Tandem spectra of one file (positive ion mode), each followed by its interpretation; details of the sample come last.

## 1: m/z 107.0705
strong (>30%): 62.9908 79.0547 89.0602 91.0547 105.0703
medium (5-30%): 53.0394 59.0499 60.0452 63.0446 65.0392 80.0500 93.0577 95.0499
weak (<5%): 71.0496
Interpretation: Likely Diethylene glycol, OCCOCCO (C4H10O3, [M+H]+). Some main peaks are unassigned, so the spectrum may be mixed. tR 375 s.

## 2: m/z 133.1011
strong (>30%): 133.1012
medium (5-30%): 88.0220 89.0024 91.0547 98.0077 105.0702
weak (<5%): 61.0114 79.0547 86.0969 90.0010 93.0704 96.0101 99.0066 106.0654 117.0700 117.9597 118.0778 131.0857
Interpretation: Losses from the precursor: C2H4 to 105.0702, C3H6 to 91.0547. By mass alone: 131.0857 C10H11+, 117.0700 C9H9+, 105.0702 C8H9+, 93.0704 C7H9+, 91.0547 C7H7+, 79.0547 C6H7+. Commonly read as 91.0547 (benzyl or tropylium), though other structures fit. tR 339 s.

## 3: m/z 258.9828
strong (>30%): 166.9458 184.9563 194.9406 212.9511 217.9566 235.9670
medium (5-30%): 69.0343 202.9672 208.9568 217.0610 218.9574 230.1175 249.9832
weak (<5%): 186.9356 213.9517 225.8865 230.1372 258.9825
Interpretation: Likely inorganic or metal-containing ion. tR 377 s.

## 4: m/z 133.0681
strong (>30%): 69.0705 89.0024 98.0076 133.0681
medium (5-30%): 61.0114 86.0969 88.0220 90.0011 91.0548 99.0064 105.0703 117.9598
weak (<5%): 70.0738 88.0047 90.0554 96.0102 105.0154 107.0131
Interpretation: Not annotated. tR 361 s.

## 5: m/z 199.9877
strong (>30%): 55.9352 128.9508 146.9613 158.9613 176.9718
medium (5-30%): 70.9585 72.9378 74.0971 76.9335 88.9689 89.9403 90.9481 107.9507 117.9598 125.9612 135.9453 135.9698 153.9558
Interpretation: Likely inorganic or metal-containing ion. tR 375 s.

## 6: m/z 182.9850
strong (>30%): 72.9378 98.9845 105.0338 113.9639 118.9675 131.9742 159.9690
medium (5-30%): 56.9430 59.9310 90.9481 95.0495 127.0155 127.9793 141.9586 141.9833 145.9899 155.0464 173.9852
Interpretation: Likely inorganic or metal-containing ion. tR 375 s.

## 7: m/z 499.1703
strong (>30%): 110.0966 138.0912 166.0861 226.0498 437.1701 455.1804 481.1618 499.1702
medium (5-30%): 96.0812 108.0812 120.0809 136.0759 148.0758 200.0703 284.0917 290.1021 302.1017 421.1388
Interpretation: Losses from the precursor: H2O to 481.1618. By mass alone: 138.0912 C8H12NO+, 136.0759 C8H10NO+, 120.0809 C8H10N+, 110.0966 C7H12N+, 108.0812 C7H10N+, 96.0812 C6H10N+. Commonly read as 136.0759 (tyrosine immonium), 120.0809 (phenylalanine immonium), though other structures fit. tR 339 s.

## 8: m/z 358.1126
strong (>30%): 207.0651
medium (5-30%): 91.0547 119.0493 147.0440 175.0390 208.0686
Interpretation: Tentatively Sinapoyl malate, COc1cc(C=CC(=O)OC(CC(=O)O)C(=O)O)cc(OC)c1O (C15H16O9, [M+NH4]+). tR 341 s.
Peak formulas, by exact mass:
- 207.0651: C11H11O4+
- 175.0390: C10H7O3+
- 147.0440: C9H7O2+
- 119.0493: C8H7O+
- 91.0547: C7H7+
Possible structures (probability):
- 0.53 Sinapoyl malate, COc1cc(C=CC(=O)OC(CC(=O)O)C(=O)O)cc(OC)c1O as [M+NH4]+
- 0.04 COc1cc(C=CC(=O)OCCOCCO[N+](=O)[O-])cc(OC)c1O as [M+H]+ (in silico)
- 0.43 none of these

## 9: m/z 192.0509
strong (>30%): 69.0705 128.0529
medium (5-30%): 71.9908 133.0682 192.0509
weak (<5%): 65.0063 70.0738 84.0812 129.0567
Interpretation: Likely 1-isothiocyanato-5-(methylsulfinyl)pentane, C[S+]([O-])CCCCCN=C=S (C7H13NOS2, [M+H]+). Likely class: Sulfoxides. tR 359 s.
Peak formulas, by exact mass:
- 192.0509: precursor
- 133.0682: C6H13OS+ (loss of CHNS)
- 128.0529: C6H10NS+ (loss of CH4OS)
- 71.9908: C2H2NS+
- 69.0705: C5H9+
Possible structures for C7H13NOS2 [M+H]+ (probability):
- 0.75 1-isothiocyanato-5-(methylsulfinyl)pentane, C[S+]([O-])CCCCCN=C=S
- 0.25 none of these

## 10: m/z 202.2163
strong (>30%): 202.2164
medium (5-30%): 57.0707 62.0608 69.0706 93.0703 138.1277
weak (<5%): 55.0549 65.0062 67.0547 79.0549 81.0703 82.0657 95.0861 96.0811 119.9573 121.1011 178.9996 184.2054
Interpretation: Best ion formula, uncertain: C12H28NO+. tR 367 s.

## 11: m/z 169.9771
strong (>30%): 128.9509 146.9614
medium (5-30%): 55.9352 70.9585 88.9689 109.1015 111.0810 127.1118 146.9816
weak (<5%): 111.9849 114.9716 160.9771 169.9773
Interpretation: Likely inorganic or metal-containing ion. tR 340 s.

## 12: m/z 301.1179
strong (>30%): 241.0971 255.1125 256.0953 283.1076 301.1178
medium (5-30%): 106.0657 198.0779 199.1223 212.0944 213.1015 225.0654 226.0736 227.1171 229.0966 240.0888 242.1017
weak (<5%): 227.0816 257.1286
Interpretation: C16H17N2O4+; most likely C16H16N2O4 as [M+H]+. No structure assigned. tR 330 s.
Peak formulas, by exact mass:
- 301.1178: precursor
- 283.1076: C16H15N2O3+ (loss of H2O)
- 257.1286: C15H17N2O2+ (loss of CO2)
- 255.1125: C15H15N2O2+ (loss of CH2O2)
- 241.0971: C14H13N2O2+ (loss of C2H4O2)
- 240.0888: C14H12N2O2+•
- 229.0966: C13H13N2O2+ (loss of C3H4O2)
- 227.0816: C13H11N2O2+ (loss of C3H6O2)
- 226.0736: C13H10N2O2+•
- 225.0654: C13H9N2O2+ (loss of C3H8O2)
- 199.1223: C13H15N2+
- 106.0657: C7H8N+
Possible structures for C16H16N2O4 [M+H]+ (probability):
- 0.10 C=CC1=C(C)C(=CC2=NC(=O)C(CCC(=O)O)=C2C)NC1=O
- 0.90 none of these

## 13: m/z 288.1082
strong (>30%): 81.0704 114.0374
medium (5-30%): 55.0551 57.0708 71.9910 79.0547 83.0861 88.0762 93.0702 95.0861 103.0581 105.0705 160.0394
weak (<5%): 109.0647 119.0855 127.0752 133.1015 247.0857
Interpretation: Best ion formula, uncertain: C13H22NO2S2+. tR 355 s.
Peak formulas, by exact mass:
- 127.0752: C7H11O2+
- 119.0855: C9H11+
- 114.0374: C5H8NS+
- 109.0647: C7H9O+
- 105.0705: C8H9+
- 103.0581: C5H11S+
- 95.0861: C7H11+
- 93.0702: C7H9+
- 88.0762: C4H10NO+
- 83.0861: C6H11+
- 81.0704: C6H9+
- 79.0547: C6H7+
- 71.9910: C2H2NS+
- 57.0708: C4H9+
- 55.0551: C4H7+

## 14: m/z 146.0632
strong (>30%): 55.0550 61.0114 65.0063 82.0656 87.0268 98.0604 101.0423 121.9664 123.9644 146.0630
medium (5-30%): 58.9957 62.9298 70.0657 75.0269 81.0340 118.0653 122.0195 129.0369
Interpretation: Tentatively 5-methylsulfinylpentyl nitrile, C[S+]([O-])CCCCC#N (C6H11NOS, [M+H]+). tR 369 s.
Peak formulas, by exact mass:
- 146.0630: precursor
- 129.0369: C6H9OS+ (loss of NH3)
- 101.0423: C5H9S+ (loss of CH3NO)
- 98.0604: C5H8NO+ (loss of CH4S)
- 87.0268: C4H7S+ (loss of C2H5NO)
- 82.0656: C5H8N+ (loss of CH4OS)
- 81.0340: C5H5O+ (loss of CH7NS)
- 75.0269: C3H7S+ (loss of C3H5NO)
- 70.0657: C4H8N+ (loss of C2H4OS)
- 65.0063: CH5OS+ (loss of C5H7N)
- 61.0114: C2H5S+ (loss of C4H7NO)
- 58.9957: C2H3S+ (loss of C4H9NO)
- 55.0550: C4H7+ (loss of C2H5NOS)
Possible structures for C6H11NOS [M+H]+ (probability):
- 0.54 5-methylsulfinylpentyl nitrile, C[S+]([O-])CCCCC#N
- 0.46 none of these

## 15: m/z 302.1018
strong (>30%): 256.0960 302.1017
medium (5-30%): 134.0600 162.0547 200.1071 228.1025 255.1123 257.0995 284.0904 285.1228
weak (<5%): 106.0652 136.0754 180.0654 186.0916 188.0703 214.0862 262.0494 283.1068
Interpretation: Best ion formula, uncertain: C16H16NO5+. tR 365 s.

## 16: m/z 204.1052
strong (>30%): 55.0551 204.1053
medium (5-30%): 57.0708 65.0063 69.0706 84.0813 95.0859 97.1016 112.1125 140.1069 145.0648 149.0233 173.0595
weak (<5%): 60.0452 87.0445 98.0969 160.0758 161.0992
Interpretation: Best ion formula, uncertain: C9H18NO2S+. tR 330 s.
Peak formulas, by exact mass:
- 204.1053: precursor
- 161.0992: C8H17OS+ (loss of HNCO)
- 140.1069: C8H14NO+ (loss of CH4OS)
- 112.1125: C7H14N+ (loss of C2H4O2S)
- 98.0969: C6H12N+
- 97.1016: C7H13+
- 95.0859: C7H11+
- 87.0445: C4H7O2+
- 84.0813: C5H10N+
- 69.0706: C5H9+
- 65.0063: CH5OS+
- 60.0452: C2H6NO+
- 57.0708: C4H9+
- 55.0551: C4H7+

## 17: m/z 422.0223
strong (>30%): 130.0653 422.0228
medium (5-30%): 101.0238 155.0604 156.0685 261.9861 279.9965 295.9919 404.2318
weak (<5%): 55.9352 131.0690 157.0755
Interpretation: By mass alone: 130.0653 C9H8N+, 101.0238 C4H5O3+. Commonly read as 130.0653 (indole methylene), though other structures fit. Tentative formulas, best first: C12H13N3O12P+ (score 0.19, explains 86%). tR 332 s.

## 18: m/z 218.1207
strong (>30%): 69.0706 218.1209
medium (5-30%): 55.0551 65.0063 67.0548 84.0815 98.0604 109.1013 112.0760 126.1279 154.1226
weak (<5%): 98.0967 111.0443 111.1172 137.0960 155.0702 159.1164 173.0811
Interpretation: Best ion formula, uncertain: C10H20NO2S+. tR 351 s.
Peak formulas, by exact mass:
- 218.1209: precursor
- 154.1226: C9H16NO+ (loss of CH4OS)
- 137.0960: C9H13O+ (loss of CH7NOS)
- 126.1279: C8H16N+ (loss of C2H4O2S)
- 112.0760: C6H10NO+
- 111.1172: C8H15+
- 111.0443: C6H7O2+
- 109.1013: C8H13+
- 98.0967: C6H12N+
- 98.0604: C5H8NO+
- 84.0815: C5H10N+
- 69.0706: C5H9+
- 67.0548: C5H7+
- 65.0063: CH5OS+
- 55.0551: C4H7+

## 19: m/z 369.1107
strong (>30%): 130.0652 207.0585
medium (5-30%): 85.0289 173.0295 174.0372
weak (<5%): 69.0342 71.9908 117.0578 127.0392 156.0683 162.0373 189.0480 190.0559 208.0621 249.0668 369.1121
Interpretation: Likely 3-Indolylmethyldesulfoglucosinolate, OCC1OC(SC(Cc2c[nH]c3ccccc23)=NO)C(O)C(O)C1O (C16H20N2O6S, [M+H]+). tR 330 s.
Peak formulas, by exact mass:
- 369.1121: precursor
- 207.0585: C10H11N2OS+
- 189.0480: C10H9N2S+
- 174.0372: C10H8NS+
- 162.0373: C9H8NS+
- 130.0652: C9H8N+ indolylmethyl (quinolinium)
- 85.0289: C4H5O2+
Possible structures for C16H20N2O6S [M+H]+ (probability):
- 0.78 3-Indolylmethyldesulfoglucosinolate, OCC1OC(SC(Cc2c[nH]c3ccccc23)=NO)C(O)C(O)C1O
- 0.22 none of these

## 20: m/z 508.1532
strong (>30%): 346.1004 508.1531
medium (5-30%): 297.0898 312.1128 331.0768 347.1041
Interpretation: Tentative formulas, best first: C26H26N3O6S+ (score 0.42, explains 96%). tR 336 s.

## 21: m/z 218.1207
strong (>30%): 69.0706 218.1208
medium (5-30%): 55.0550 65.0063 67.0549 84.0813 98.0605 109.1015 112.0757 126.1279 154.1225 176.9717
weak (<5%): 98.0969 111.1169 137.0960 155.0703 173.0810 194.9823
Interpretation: Best ion formula, uncertain: C10H20NO2S+. tR 371 s.
Peak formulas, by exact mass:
- 218.1208: precursor
- 154.1225: C9H16NO+ (loss of CH4OS)
- 137.0960: C9H13O+ (loss of CH7NOS)
- 126.1279: C8H16N+ (loss of C2H4O2S)
- 112.0757: C6H10NO+
- 111.1169: C8H15+
- 109.1015: C8H13+
- 98.0969: C6H12N+
- 98.0605: C5H8NO+
- 84.0813: C5H10N+
- 69.0706: C5H9+
- 67.0549: C5H7+
- 65.0063: CH5OS+
- 55.0550: C4H7+

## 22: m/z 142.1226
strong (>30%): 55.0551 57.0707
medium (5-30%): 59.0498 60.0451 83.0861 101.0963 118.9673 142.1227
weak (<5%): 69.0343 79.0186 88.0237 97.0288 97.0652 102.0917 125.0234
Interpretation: Best ion formula, uncertain: C8H16NO+. tR 353 s.
Peak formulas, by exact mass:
- 142.1227: precursor
- 101.0963: C6H13O+ (loss of C2H3N)
- 97.0652: C6H9O+ (loss of C2H7N)
- 83.0861: C6H11+ (loss of C2H5NO)
- 60.0451: C2H6NO+ (loss of C6H10)
- 59.0498: C3H7O+ (loss of C5H9N)
- 57.0707: C4H9+ (loss of C4H7NO)
- 55.0551: C4H7+ (loss of C4H9NO)

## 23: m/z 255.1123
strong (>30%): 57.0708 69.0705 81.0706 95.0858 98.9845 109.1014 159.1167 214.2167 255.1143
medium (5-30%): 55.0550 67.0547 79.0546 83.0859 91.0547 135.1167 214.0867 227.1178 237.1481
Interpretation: Best ion formula, uncertain: C15H15N2O2+. This spectrum alone may not be enough to confirm it. tR 365 s.
Peak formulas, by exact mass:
- 255.1143: precursor
- 227.1178: C14H15N2O+ (loss of CO)
- 214.0867: C13H12NO2+ (loss of C2H3N)
- 159.1167: C12H15+ (loss of C3N2O2)
- 95.0858: C7H11+
- 91.0547: C7H7+
- 81.0706: C6H9+
- 79.0546: C6H7+
- 69.0705: C5H9+
- 67.0547: C5H7+
- 57.0708: C4H9+
- 55.0550: C4H7+

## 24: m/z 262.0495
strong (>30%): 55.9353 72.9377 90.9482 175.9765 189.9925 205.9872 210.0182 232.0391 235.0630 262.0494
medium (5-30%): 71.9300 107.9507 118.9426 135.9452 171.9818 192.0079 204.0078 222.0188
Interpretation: Likely inorganic or metal-containing ion. tR 352 s.

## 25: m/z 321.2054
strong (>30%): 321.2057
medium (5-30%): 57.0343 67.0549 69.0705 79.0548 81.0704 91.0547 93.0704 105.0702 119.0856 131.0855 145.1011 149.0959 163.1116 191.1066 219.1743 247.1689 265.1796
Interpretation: By mass alone: 163.1116 C11H15O+, 149.0959 C10H13O+, 145.1011 C11H13+, 131.0855 C10H11+, 119.0856 C9H11+, 105.0702 C8H9+, 93.0704 C7H9+, 91.0547 C7H7+, 81.0704 C6H9+, 79.0548 C6H7+. Commonly read as 91.0547 (benzyl or tropylium), though other structures fit. tR 369 s.

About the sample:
Run type: pooled QC
Data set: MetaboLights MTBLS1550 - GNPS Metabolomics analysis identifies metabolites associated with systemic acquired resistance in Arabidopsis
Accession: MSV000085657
